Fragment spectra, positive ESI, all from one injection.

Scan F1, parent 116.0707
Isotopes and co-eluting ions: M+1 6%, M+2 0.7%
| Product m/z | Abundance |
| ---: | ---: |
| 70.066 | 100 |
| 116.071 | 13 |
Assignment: Mass differences fit CH2O2 to 70.066. [M+H]+ of C5H9NO2, probably Proline, O=C(O)C1CCCN1. Class: Carboxylic acids and derivatives. A better scan would help confirm this. Estimated probability 0.85. Retention time: 0.8 min. CE 35.
Structure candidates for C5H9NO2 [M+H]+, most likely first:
Proline, O=C(O)C1CCCN1: 85%
none of these: 15%

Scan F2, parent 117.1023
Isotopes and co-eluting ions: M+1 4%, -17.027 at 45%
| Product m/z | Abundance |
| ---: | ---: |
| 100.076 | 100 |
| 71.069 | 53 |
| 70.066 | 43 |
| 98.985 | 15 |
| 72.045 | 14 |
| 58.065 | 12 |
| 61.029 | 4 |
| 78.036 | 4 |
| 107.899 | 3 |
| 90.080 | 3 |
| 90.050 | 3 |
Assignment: Mass differences fit NH3 to 100.076, C2H7N to 72.045. [M+H]+ of C5H12N2O; best candidate, uncertain: N-monoacetylalkane-alpha,omega-diamine, CC(=O)NCCCN. Class: Carboxylic acids and derivatives. Estimated probability 0.68. Retention time: 0.8 min. CE 35.
Structure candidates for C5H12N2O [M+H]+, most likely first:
N-monoacetylalkane-alpha,omega-diamine, CC(=O)NCCCN: 68%
none of these: 32%

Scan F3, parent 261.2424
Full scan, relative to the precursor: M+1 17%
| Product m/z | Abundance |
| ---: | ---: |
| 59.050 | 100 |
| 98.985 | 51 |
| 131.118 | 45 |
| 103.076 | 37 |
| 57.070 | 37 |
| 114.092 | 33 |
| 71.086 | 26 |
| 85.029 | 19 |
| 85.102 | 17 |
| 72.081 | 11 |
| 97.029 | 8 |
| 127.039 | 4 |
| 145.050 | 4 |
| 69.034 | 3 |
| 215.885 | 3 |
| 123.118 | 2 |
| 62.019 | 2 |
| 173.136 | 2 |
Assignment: Ion formula probably C15H33O3+. Class: Organooxygen compounds. Estimated probability 0.63. Retention time: 0.8 min. CE 35.
Structure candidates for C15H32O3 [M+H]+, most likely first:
1-[2-(2-methoxyethoxy)ethoxy]decane, CCCCCCCCCCOCCOCCOC: 28%
none of these: 72%

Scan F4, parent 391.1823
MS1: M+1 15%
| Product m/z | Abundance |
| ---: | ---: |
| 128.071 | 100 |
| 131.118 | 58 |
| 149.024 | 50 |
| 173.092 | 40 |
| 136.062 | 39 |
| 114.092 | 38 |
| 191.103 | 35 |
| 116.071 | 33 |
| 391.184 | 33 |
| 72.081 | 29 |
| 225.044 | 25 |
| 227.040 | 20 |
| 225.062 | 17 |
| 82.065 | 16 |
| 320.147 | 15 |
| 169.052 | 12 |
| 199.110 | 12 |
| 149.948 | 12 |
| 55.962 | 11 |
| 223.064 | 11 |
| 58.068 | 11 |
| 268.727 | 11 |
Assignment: Ion C15H27N4O8+, likely [M+H]+ of C15H26N4O8; structure open. Estimated probability 0.71. Retention time: 0.8 min. CE 35.
Structure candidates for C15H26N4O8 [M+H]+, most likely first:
alanyl-gamma-glutamyl-meso-diaminopimelic acid, CC(N)C(=O)NC(CCC(=O)NC(CCCC(N)C(=O)O)C(=O)O)C(=O)O: 39%
CC(N)C(=O)NC(CCC(=O)O)C(=O)NC(CCCC(N)C(=O)O)C(=O)O: 6%
CC(N)C(=O)NC(CCC(=O)NC(N)(CCCCC(=O)O)C(=O)O)C(=O)O: 3%
none of these: 52%

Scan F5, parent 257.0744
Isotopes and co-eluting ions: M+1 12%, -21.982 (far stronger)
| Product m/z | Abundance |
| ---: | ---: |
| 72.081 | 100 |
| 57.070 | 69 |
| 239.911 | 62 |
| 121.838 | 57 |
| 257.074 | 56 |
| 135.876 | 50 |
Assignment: [M+Na]+ of C8H14N2O6; a weak lead is H-glu-ser-oh, NC(CCC(=O)O)C(=O)NC(CO)C(=O)O or something close to it. Class: Carboxylic acids and derivatives. This ion alone may not settle the call. Estimated probability 0.64. Retention time: 0.8 min. CE 35.

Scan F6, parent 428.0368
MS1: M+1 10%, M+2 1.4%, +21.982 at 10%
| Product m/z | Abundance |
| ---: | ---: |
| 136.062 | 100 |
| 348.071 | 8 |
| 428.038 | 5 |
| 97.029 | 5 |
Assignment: [M+H]+ of C10H15N5O10P2; best candidate, uncertain: Adenosine 5'-diphosphate, Nc1ncnc2c1ncn2C1OC(COP(=O)(O)OP(=O)(O)O)C(O)C1O. Estimated probability 0.69. Retention time: 0.8 min. CE 35.
Structure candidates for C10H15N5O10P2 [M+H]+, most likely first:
Adenosine 5'-diphosphate, Nc1ncnc2c1ncn2C1OC(COP(=O)(O)OP(=O)(O)O)C(O)C1O: 69%
Adenosine 3',5'-diphosphate, Nc1ncnc2c1ncn2C1OC(COP(=O)(O)O)C(OP(=O)(O)O)C1O: 5%
none of these: 26%

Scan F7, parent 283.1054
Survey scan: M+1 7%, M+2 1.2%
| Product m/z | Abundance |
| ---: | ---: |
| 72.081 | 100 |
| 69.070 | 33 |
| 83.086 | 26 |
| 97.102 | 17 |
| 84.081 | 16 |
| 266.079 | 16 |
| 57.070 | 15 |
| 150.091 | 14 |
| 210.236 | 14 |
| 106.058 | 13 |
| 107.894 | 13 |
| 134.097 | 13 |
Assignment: Mass differences fit NH3 to 266.079. Fragments with one fitting formula: 134.097 C9H12N+, 97.102 C7H13+, 84.081 C5H10N+, 83.086 C6H11+, 72.081 C4H10N+, 69.070 C5H9+, 57.070 C4H9+. Tentative formulas, best first: C14H14F3N2O+ 0.40; C14H16N2NaO3+ 0.24; C11H20KN2O4+ 0.19. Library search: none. Retention time: 0.9 min. CE 35.

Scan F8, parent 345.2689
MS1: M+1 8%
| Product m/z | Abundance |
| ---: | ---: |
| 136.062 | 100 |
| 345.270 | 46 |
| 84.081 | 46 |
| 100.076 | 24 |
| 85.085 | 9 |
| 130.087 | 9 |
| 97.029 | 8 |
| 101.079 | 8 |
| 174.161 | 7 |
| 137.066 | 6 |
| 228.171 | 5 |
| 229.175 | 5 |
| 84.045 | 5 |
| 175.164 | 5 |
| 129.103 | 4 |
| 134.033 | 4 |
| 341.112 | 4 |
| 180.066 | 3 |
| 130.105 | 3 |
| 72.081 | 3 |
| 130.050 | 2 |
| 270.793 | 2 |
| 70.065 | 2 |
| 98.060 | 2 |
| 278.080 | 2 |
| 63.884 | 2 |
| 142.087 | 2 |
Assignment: Fragments with one fitting formula: 174.161 C8H20N3O+, 136.062 C5H6N5+, 130.087 C6H12NO2+, 100.076 C5H10NO+, 97.029 C5H5O2+, 84.081 C5H10N+. No formula scored well. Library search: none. Retention time: 0.9 min. CE 35.

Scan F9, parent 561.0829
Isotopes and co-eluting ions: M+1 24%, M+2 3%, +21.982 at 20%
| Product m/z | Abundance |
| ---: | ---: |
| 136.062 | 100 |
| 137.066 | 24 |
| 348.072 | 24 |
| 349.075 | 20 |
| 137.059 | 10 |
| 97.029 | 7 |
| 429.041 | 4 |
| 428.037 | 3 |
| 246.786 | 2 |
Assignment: Adenosine 5'-diphosphoribose, Nc1ncnc2c1ncn2C1OC(COP(=O)(O)OP(=O)(O)OCC(O)C(O)C(O)C=O)C(O)C1O or a close isomer (C15H23N5O14P2, [M+H]+). Class: Purine nucleotides. What was isolated is the M+1 isotope of that ion. Estimated probability 0.93. Retention time: 0.9 min. CE 35.

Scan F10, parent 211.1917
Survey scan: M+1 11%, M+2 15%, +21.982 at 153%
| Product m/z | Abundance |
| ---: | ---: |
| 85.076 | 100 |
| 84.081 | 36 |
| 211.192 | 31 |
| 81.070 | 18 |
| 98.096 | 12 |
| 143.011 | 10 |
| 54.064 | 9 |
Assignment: Ion formula probably C11H23N4+. Estimated probability 0.88. Retention time: 0.9 min. CE 35.
Structure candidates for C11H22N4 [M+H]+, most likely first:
4-(4-cyclopropylpiperazin-1-yl)butanimidamide, N=C(N)CCCN1CCN(C2CC2)CC1: 9%
N=C(N)CCCN1CCN2CCCC2C1: 7%
4-methyl-2,4,5,9-tetrazatricyclo[8.4.0.03,7]tetradecane, CN1NCC2CNC3CCCCC3NC21: 5%
2,4,10,13-tetrazadispiro[4.1.57.35]pentadecane, C1CC2(CCN1)CC1(CCN2)CNCN1: 4%
none of these: 75%

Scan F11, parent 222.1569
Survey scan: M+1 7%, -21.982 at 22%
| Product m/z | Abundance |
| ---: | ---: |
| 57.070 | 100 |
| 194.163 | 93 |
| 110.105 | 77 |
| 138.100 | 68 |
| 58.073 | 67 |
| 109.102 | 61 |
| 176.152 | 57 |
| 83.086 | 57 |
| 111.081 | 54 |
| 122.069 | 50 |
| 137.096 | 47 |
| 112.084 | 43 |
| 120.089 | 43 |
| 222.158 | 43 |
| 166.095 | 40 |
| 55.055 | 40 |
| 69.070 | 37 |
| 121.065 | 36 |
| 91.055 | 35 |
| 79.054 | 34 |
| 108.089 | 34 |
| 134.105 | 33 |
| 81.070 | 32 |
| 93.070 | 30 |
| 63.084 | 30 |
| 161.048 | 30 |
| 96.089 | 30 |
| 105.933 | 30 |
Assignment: Mass differences fit CO to 194.163, CH2O2 to 176.152, C4H8 to 166.095. Composition C14H21O2+; not identified further. What was isolated is the M+1 isotope of that ion. Retention time: 0.9 min. CE 35.

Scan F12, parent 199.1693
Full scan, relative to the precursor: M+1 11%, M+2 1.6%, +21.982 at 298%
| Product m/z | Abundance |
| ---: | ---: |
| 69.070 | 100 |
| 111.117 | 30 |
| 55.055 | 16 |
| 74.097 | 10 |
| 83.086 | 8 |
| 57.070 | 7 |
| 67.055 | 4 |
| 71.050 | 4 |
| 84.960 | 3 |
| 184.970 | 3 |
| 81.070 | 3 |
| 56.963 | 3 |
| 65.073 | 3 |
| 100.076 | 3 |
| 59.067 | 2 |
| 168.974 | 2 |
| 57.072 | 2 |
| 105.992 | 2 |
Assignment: Ion C12H23O2+, likely [M+H]+ of C12H22O2; structure open. Estimated probability 0.88. Retention time: 1.0 min. CE 35.

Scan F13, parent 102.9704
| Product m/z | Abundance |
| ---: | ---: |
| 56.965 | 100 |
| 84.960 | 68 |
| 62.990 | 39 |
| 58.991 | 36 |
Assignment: Reads as inorganic or metal-containing ion. A better scan would help confirm this. Estimated probability 0.78. The spectrum may be mixed. Retention time: 1.0 min. CE 35.

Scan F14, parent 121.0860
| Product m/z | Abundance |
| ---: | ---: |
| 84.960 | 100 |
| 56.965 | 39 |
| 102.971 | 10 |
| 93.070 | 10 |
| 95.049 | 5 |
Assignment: Ion formula probably C5H13O3+. This ion alone may not settle the call. Some main peaks are unassigned, so the spectrum may be mixed. The spectrum may be mixed. Retention time: 1.0 min. CE 35.

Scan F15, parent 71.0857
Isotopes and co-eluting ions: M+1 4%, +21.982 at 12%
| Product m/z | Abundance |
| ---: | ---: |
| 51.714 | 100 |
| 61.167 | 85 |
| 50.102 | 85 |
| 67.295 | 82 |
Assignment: Composition C5H11+; not identified further. May be an in-source fragment. Some main peaks are unassigned, so the spectrum may be mixed. Retention time: 1.0 min. CE 35.

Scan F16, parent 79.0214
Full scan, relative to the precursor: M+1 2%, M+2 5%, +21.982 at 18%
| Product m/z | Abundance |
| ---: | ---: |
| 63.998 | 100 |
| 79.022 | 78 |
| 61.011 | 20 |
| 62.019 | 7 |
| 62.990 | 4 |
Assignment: Mass differences fit H2O to 61.011. Likely Dimethyl sulfoxide, C[S+](C)[O-] or a close isomer (C2H6OS, [M+H]+). Estimated probability 0.87. Retention time: 1.0 min. CE 35.
Structure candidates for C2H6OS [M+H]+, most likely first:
Dimethyl sulfoxide, C[S+](C)[O-]: 45%
none of these: 55%

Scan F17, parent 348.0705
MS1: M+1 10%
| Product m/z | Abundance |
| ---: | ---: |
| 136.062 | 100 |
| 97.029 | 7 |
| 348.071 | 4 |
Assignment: [M+H]+ of C10H14N5O7P; a weak lead is adenosine 5'-monophosphate, Nc1ncnc2c1ncn2C1OC(COP(=O)(O)O)C(O)C1O or something close to it. A better scan would help confirm this. Estimated probability 0.57. Retention time: 1.0 min. CE 35.
Structure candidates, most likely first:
adenosine 5'-monophosphate, Nc1ncnc2c1ncn2C1OC(COP(=O)(O)O)C(O)C1O as [M+H]+: 43%
2'-Adenylic acid, Nc1ncnc2c1ncn2C1OC(CO)C(O)C1OP(=O)(O)O as [M+H]+: 11%
3'-AMP, Nc1ncnc2c1ncn2C1OC(CO)C(OP(=O)(O)O)C1O as [M+H]+: 4%
Alpha-adenosine monophosphate, Nc1ncnc2ncn(C3OC(COP(=O)(O)O)C(O)C3O)c12 as [M+H]+: 3%
Nc1ncnc2c1ncn2C1OC(CO)C(O[P+](O)(O)O)C1O as [M]+: 3%
none of these: 36%

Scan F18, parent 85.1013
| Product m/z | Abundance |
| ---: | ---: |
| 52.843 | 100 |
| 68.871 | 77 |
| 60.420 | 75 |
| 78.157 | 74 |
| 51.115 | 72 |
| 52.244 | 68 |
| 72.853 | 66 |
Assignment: Composition C6H13+; not identified further. A better scan would help confirm this. Some main peaks are unassigned, so the spectrum may be mixed. The spectrum may be mixed. Retention time: 1.0 min. CE 35.

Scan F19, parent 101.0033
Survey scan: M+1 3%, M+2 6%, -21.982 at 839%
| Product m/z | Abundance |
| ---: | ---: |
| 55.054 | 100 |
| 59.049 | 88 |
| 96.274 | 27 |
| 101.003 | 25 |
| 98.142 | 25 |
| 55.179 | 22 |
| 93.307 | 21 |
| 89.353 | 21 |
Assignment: Composition C2H6NaOS+; not identified further. This ion alone may not settle the call. Some main peaks are unassigned, so the spectrum may be mixed. Retention time: 1.0 min. CE 35.

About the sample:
Organism or sample type: Vibrio cholerae
Mass spectrometer: Thermo Fusion Orbitrap
Sample: material: bacterial cells; strain: N16961 background; method: rp pos; sample source: Bacterial origin; factor: mutanat
Title: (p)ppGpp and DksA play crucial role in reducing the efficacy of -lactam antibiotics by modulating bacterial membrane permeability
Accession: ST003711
